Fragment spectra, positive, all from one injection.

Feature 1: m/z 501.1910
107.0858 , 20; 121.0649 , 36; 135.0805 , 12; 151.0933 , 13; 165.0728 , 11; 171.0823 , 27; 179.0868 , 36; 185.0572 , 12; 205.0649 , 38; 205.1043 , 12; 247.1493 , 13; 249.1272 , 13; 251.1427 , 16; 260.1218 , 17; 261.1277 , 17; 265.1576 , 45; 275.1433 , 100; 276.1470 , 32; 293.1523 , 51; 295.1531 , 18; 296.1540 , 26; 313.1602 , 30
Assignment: [M+H]+ of C25H31F3O5S; best candidate, uncertain: Fluticasone propionate, CCC(=O)OC1(C(=O)SCF)C(C)CC2C3CC(F)C4=CC(=O)C=CC4(C)C3(F)C(O)CC21C. Class: Steroids and steroid derivatives. RT 398 s.
Ranked candidates for C25H31F3O5S [M+H]+: 0.65 Fluticasone propionate, CCC(=O)OC1(C(=O)SCF)C(C)CC2C3CC(F)C4=CC(=O)C=CC4(C)C3(F)C(O)CC21C; 0.35 none of these
Peaks: m/z 107.0858 C8H11+; m/z 121.0649 C8H9O+; m/z 135.0805 C9H11O+; m/z 185.0572 C10H8F3+; m/z 205.0649 C15H9O+; m/z 249.1272 C18H17O+; m/z 251.1427 C18H19O+; m/z 293.1523 C18H20F3+

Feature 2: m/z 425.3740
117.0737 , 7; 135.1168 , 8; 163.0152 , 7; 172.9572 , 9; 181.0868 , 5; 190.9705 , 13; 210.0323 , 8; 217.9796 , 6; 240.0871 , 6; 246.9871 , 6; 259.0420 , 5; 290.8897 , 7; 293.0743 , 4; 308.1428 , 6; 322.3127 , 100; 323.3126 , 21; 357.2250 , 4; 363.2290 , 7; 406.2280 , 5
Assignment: Tentatively CCCCCCCCC=CCCCCCCCC(=O)NCCC[N+](C)(C)CC(=O)[O-] or a related isomer (C25H48N2O3, [M+H]+). RT 416 s.
Ranked candidates for C25H48N2O3 [M+H]+: 0.60 CCCCCCCCC=CCCCCCCCC(=O)NCCC[N+](C)(C)CC(=O)[O-]; 0.40 none of these
Peaks: m/z 135.1168 C10H15+; m/z 181.0868 C10H13O3+; m/z 322.3127 C21H40NO+

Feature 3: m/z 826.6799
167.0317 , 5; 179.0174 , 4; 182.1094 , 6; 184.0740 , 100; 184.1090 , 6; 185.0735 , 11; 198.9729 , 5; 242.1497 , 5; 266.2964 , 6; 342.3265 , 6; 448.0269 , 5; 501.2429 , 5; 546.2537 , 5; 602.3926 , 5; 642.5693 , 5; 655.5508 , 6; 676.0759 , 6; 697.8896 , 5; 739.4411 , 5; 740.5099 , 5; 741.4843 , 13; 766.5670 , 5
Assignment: Tentatively the lipid SM 42:4;O2 (C47H89N2O6P, [M+NH4]+). RT 418 s.
Peaks: m/z 184.1090 C8H14N3O2+; m/z 242.1497 C11H20N3O3+

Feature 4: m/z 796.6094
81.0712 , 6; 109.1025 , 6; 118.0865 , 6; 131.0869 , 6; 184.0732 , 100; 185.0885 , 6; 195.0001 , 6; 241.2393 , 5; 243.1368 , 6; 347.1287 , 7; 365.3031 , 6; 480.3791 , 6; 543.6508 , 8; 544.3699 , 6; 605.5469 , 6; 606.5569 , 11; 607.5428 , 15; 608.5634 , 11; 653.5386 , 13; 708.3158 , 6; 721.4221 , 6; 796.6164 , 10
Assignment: Fragments with one fitting formula: 131.0869 C10H11+, 118.0865 C5H12NO2+, 109.1025 C8H13+, 81.0712 C6H9+. RT 410 s.

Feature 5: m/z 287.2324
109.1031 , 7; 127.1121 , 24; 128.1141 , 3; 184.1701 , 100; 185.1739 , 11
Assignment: Formula candidates: C15H31N2O3+ (score 0.36, explains 48%). RT 241 s.

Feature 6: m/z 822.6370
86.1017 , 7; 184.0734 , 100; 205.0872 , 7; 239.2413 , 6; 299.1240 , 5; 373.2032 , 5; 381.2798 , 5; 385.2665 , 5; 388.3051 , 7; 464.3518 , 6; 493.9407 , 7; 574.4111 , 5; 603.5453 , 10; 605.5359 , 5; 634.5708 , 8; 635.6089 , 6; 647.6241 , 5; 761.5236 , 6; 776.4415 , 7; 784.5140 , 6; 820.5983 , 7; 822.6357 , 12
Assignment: Probably PC O-40:5, C48H88NO7P, as [M+H]+. RT 457 s.
Peaks: m/z 205.0872 C12H13O3+; m/z 464.3518 C24H51NO5P+; m/z 822.6357 precursor

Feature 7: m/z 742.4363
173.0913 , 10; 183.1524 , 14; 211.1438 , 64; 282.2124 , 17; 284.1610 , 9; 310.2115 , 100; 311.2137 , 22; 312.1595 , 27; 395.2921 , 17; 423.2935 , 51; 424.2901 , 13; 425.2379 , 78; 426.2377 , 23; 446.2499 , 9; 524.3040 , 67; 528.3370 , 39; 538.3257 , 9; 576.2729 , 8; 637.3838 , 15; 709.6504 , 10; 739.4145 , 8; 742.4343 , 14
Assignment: Ion C34H60N7O11+, likely [M+H]+ of C34H59N7O11; structure open. A better scan would help confirm this. RT 227 s.
Peaks: m/z 637.3838 C32H53N4O9+; m/z 742.4343 precursor

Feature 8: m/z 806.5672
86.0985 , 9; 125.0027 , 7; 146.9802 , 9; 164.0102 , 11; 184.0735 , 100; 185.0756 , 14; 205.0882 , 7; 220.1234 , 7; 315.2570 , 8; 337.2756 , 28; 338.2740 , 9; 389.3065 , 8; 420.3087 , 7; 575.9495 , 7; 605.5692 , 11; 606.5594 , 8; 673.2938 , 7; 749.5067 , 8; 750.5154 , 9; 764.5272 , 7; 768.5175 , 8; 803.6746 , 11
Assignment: Ion C46H81NO8P+, likely [M+H]+ of C46H80NO8P; structure open. RT 456 s.
Peaks: m/z 164.0102 C4H7NO4P+; m/z 337.2756 C21H37O3+; m/z 389.3065 C25H41O3+; m/z 764.5272 C43H75NO8P+

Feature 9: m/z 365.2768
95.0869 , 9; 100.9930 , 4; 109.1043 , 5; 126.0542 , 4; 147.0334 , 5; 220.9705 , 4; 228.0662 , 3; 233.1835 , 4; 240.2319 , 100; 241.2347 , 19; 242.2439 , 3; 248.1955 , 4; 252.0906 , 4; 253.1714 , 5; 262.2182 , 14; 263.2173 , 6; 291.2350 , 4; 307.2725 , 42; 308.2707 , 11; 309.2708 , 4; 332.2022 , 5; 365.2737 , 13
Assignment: [M+Na]+ of C19H38N2O3; probably Lauramidopropyl betaine, CCCCCCCCCCCC(=O)NCCC[N+](C)(C)CC(=O)[O-] or a near isomer. Class: Carboxylic acids and derivatives. This ion alone may not settle the call. RT 327 s.
Peaks: m/z 95.0869 C7H11+; m/z 240.2319 C15H30NO+; m/z 262.2182 C17H28NO+; m/z 307.2725 C17H36N2NaO+

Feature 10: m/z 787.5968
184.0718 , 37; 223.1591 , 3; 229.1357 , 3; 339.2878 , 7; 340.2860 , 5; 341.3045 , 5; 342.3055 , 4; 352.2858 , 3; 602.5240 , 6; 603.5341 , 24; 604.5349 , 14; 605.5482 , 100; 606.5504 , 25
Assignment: Best ion formula, uncertain: C43H84N2O8P+. This ion alone may not settle the call. RT 379 s.

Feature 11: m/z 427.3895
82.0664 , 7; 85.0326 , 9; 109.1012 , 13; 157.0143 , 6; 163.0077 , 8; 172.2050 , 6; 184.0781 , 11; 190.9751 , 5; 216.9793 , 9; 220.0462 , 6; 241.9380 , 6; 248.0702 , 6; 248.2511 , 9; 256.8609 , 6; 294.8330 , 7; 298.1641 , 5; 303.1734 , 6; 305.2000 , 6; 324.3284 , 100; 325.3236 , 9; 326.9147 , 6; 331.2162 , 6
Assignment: Best ion formula, uncertain: C25H51N2O3+. RT 456 s.
Ranked candidates for C25H50N2O3 [M+H]+: 0.30 carboxymethyl-dimethyl-[3-(octadecanoylamino)propyl]azanium, CCCCCCCCCCCCCCCCCC(=O)NCCC[N+](C)(C)CC(=O)[O-]; 0.05 CC(C)CCCCCCCCCCCCCCC(=O)NCCC[N+](C)(C)CC(=O)[O-]; 0.65 none of these
Peaks: m/z 82.0664 C5H8N+; m/z 109.1012 C8H13+; m/z 324.3284 C21H42NO+; m/z 325.3236 C20H41N2O+

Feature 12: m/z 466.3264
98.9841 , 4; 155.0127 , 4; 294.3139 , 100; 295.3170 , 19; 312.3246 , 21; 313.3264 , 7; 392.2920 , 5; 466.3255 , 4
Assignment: Composition C23H49NO6P+; not identified further. A better scan would help confirm this. RT 453 s.

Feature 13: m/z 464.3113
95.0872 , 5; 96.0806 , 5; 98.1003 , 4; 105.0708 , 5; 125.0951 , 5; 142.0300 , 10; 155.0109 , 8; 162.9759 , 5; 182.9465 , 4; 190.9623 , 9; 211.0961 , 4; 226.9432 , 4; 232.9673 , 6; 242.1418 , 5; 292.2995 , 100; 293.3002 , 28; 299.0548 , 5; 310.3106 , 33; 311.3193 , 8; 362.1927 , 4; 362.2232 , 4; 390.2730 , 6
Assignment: Ion C23H47NO6P+, likely [M+H]+ of C23H46NO6P; structure open. Class: Glycerophospholipids. RT 422 s.
Ranked candidates for C23H46NO6P [M+H]+: 0.14 CCCCCC=CCC=CCCCCCCCCNCCOP(=O)(O)OCC(O)CO (in silico); 0.86 none of these
Peaks: m/z 96.0806 C6H10N+; m/z 105.0708 C8H9+; m/z 155.0109 C3H8O5P+; m/z 292.2995 C20H38N+; m/z 310.3106 C20H40NO+

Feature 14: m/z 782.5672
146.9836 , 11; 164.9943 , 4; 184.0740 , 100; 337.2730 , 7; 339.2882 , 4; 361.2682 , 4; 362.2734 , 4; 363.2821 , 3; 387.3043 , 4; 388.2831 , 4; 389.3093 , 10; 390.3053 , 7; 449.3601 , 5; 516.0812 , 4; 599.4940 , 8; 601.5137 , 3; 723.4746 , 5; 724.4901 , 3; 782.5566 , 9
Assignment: Probably PC 36:4, C44H80NO8P, as [M+H]+. RT 448 s.
Peaks: m/z 337.2730 C21H37O3+

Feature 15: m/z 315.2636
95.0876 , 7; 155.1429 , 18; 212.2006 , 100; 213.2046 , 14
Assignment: [M+H]+ of C17H34N2O3; best candidate, uncertain: 2-[3-(decanoylamino)propyl-dimethylazaniumyl]acetate, CCCCCCCCCC(=O)NCCC[N+](C)(C)CC(=O)[O-]. RT 288 s.
Ranked candidates for C17H34N2O3 [M+H]+: 0.53 2-[3-(decanoylamino)propyl-dimethylazaniumyl]acetate, CCCCCCCCCC(=O)NCCC[N+](C)(C)CC(=O)[O-]; 0.47 none of these
Peaks: m/z 155.1429 C10H19O+; m/z 212.2006 C13H26NO+

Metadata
Source: Homo sapiens
Mass spectrometer: maXis
Clinical group: cystic fibrosis
Material: sputum
Extract: ethyl acetate and methanol
Method: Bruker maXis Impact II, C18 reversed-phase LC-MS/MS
Data set: Longitudinal CF Sputum Samples
MassIVE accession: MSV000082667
